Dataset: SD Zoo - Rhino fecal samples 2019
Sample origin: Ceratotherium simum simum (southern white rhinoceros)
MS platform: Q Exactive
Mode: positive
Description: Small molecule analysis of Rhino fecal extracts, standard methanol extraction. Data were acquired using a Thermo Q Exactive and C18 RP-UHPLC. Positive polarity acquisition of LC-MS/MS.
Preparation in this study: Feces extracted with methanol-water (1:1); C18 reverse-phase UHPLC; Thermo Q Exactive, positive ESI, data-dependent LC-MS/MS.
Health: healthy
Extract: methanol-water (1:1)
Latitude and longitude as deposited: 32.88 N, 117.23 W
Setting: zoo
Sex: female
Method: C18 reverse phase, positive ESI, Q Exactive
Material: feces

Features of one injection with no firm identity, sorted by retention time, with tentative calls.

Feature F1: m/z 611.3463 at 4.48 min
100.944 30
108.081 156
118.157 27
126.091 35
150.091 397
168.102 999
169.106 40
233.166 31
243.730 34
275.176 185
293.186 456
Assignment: Ion formula probably C33H47N4O7+. This scan alone may not settle the call.
Peak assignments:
108.081 C7H10N+
150.091 C9H12NO+
168.102 C9H14NO2+
275.176 C16H23N2O2+
293.186 C16H25N2O3+

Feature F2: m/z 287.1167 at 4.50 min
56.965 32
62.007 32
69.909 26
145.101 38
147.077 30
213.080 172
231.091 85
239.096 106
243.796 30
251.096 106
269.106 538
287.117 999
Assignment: Likely metal adduct ion.

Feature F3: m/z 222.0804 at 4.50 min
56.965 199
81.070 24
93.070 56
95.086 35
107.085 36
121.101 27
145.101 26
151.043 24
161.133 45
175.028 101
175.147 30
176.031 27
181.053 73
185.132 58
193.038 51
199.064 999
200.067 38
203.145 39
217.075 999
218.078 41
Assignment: Reads as calcium adduct ion (CaC10H16NO2+).

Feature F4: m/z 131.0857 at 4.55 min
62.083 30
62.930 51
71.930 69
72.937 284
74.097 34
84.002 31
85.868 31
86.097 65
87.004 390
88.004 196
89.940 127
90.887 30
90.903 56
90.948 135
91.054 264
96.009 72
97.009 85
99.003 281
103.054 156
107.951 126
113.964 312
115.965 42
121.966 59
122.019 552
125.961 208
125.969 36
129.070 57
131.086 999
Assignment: Mass differences fit C2H4 to 103.054. Fragments with one fitting formula: 129.070 C10H9+, 103.054 C8H7+, 91.054 C7H7+. Often a marker: 91.054 (benzyl or tropylium); isomers are possible.

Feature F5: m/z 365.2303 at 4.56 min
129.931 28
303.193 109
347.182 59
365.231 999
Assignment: Ion formula probably C19H34NaO5+. This scan alone may not settle the call.
Peak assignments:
303.193 C17H28NaO3+ loss of C2H6O2
365.231 precursor

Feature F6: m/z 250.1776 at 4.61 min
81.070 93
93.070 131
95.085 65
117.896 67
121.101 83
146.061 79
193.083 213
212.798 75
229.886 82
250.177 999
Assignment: The ion is C13H25NNaO2+. This ion alone may not settle the call.

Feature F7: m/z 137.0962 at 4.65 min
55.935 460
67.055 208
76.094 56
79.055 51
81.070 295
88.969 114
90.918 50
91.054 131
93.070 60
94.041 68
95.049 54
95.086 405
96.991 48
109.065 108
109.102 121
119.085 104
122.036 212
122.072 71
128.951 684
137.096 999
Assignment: The ion is C9H13O+.

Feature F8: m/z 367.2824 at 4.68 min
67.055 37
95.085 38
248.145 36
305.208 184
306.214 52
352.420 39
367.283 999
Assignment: Ion formula probably C20H40NaO4+.
Chance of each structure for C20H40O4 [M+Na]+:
14% Solutol HS 15, CCCCCCC(O)CCCCCCCCCCC(=O)OCCO
86% something else
Peak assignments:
67.055 C5H7+
95.085 C7H11+
367.283 precursor

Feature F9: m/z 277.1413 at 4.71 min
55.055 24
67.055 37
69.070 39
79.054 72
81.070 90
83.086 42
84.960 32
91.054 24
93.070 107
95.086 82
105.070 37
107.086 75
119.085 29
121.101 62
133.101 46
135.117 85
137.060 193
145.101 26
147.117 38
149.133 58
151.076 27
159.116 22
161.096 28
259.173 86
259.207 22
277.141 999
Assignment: Ion C14H22NaO4+, likely [M+Na]+ of C14H22O4; structure open. This ion alone may not settle the call.
Peak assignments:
55.055 C4H7+
67.055 C5H7+
69.070 C5H9+
79.054 C6H7+ loss of C8H15NaO4
81.070 C6H9+ loss of C8H13NaO4
83.086 C6H11+ loss of C8H11NaO4
91.054 C7H7+ loss of C7H15NaO4
93.070 C7H9+ loss of C7H13NaO4
95.086 C7H11+ loss of C7H11NaO4
105.070 C8H9+ loss of C6H13NaO4
107.086 C8H11+ loss of C6H11NaO4
119.085 C9H11+ loss of C5H11NaO4
121.101 C9H13+ loss of C5H9NaO4
133.101 C10H13+ loss of C4H9NaO4
135.117 C10H15+ loss of C4H7NaO4
137.060 C8H9O2+ loss of C6H13NaO2
145.101 C11H13+ loss of C3H9NaO4
147.117 C11H15+ loss of C3H7NaO4
149.133 C11H17+ loss of C3H5NaO4
151.076 C9H11O2+ loss of C5H11NaO2
159.116 C12H15+ loss of C2H7NaO4
161.096 C11H13O+ loss of C3H9NaO3
277.141 precursor

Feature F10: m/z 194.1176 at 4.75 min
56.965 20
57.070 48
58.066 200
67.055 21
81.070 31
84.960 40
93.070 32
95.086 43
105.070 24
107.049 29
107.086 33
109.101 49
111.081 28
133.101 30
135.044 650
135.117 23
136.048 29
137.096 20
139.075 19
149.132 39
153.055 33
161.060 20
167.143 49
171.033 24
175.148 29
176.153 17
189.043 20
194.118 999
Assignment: Ion C11H16NO2+, likely [M]+ of C11H16NO2; structure open.
Chance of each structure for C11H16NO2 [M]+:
46% (4-carboxyphenyl)methyl-trimethylazanium, C[N+](C)(C)Cc1ccc(C(=O)O)cc1
54% something else
Peak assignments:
57.070 C4H9+ loss of C7H7NO2
58.066 C3H8N+ loss of C8H8O2
81.070 C6H9+ loss of C5H7NO2
93.070 C7H9+ loss of C4H7NO2
95.086 C7H11+ loss of C4H5NO2
107.049 C7H7O+ loss of C4H9NO
107.086 C8H11+ loss of C3H5NO2
109.101 C8H13+ loss of C3H3NO2
111.081 C7H11O+ loss of C4H5NO
133.101 C10H13+ loss of CH3NO2
135.044 C8H7O2+ loss of C3H9N
194.118 precursor

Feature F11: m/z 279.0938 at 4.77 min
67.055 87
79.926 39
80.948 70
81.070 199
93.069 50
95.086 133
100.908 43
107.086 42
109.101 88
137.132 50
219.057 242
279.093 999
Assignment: The ion is C18H16OP+.

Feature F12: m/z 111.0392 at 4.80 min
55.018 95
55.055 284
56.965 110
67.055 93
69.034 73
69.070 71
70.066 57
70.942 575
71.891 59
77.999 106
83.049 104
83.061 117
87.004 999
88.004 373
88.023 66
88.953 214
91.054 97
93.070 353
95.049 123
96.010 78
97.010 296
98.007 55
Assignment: No annotation.

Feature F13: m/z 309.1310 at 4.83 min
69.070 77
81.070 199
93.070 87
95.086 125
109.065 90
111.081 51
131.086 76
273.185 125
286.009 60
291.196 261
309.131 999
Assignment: Ion formula probably C14H22NaO6+. This scan alone may not settle the call.
Peak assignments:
69.070 C5H9+
81.070 C6H9+
93.070 C7H9+
95.086 C7H11+
109.065 C7H9O+
111.081 C7H11O+ loss of C7H11NaO5
131.086 C10H11+ loss of C4H11NaO6
309.131 precursor

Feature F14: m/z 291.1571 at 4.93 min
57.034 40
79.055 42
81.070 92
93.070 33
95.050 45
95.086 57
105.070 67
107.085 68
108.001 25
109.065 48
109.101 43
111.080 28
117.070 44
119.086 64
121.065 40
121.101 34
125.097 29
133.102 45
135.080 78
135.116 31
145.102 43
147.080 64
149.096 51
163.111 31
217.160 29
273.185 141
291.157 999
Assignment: Ion C15H24NaO4+, likely [M+Na]+ of C15H24O4; structure open.
Peak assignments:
57.034 C3H5O+
79.055 C6H7+
81.070 C6H9+
93.070 C7H9+ loss of C8H15NaO4
95.050 C6H7O+ loss of C9H17NaO3
95.086 C7H11+ loss of C8H13NaO4
105.070 C8H9+ loss of C7H15NaO4
107.085 C8H11+ loss of C7H13NaO4
109.065 C7H9O+ loss of C8H15NaO3
109.101 C8H13+ loss of C7H11NaO4
111.080 C7H11O+ loss of C8H13NaO3
117.070 C9H9+ loss of C6H15NaO4
119.086 C9H11+ loss of C6H13NaO4
121.065 C8H9O+ loss of C7H15NaO3
121.101 C9H13+ loss of C6H11NaO4
125.097 C8H13O+ loss of C7H11NaO3
133.102 C10H13+ loss of C5H11NaO4
135.080 C9H11O+ loss of C6H13NaO3
135.116 C10H15+ loss of C5H9NaO4
145.102 C11H13+ loss of C4H11NaO4
147.080 C10H11O+ loss of C5H13NaO3
149.096 C10H13O+ loss of C5H11NaO3
163.111 C11H15O+ loss of C4H9NaO3
291.157 precursor

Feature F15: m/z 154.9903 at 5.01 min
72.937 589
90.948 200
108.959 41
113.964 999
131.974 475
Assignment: Likely inorganic or metal-containing ion.

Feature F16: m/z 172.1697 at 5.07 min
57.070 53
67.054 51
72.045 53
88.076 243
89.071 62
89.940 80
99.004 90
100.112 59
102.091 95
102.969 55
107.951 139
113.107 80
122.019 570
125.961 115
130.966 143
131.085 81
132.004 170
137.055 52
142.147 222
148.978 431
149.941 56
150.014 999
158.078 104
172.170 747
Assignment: Ion C10H22NO+, likely [M+H]+ of C10H21NO; structure open. Some main peaks are unassigned, so the spectrum may be mixed.

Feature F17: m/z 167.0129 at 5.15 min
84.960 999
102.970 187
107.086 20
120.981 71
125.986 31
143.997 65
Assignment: Likely inorganic or metal-containing ion.

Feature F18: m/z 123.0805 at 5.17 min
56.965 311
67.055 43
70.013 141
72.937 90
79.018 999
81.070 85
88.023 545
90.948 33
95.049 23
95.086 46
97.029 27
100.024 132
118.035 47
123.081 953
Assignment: Ion C8H11O+, likely [M+H]+ of C8H10O; structure open.

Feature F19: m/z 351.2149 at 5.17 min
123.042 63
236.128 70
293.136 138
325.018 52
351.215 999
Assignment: Ion formula probably C18H32NaO5+. This ion alone may not settle the call.
Peak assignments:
123.042 C5H8NaO2+
293.136 C14H22NaO5+ loss of C4H10
351.215 precursor
